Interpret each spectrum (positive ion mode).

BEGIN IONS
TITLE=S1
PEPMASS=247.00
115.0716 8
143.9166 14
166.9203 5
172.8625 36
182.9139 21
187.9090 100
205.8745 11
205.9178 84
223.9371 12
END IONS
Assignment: Likely inorganic or metal-containing ion. Confidence 0.80. Elutes at 0.9 min.

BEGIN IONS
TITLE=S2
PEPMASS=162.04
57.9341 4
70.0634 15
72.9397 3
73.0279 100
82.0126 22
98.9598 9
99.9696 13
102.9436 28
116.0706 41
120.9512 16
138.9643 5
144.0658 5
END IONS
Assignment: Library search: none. Formula: undetermined. Elutes at 0.9 min.

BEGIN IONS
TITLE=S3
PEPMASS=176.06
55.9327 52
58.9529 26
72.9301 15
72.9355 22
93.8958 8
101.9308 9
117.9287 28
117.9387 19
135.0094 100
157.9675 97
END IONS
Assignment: Likely inorganic or metal-containing ion. A better scan would help confirm this. Confidence 0.78. Elutes at 0.9 min.

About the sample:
Source: Mus musculus
Acquired on: ABI Sciex 5600 TripleTOF
Study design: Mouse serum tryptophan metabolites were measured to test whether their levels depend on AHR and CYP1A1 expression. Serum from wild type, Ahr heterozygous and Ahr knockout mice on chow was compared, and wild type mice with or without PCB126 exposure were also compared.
Material: serum
Genotype: wild type
Treatment: PCB126
This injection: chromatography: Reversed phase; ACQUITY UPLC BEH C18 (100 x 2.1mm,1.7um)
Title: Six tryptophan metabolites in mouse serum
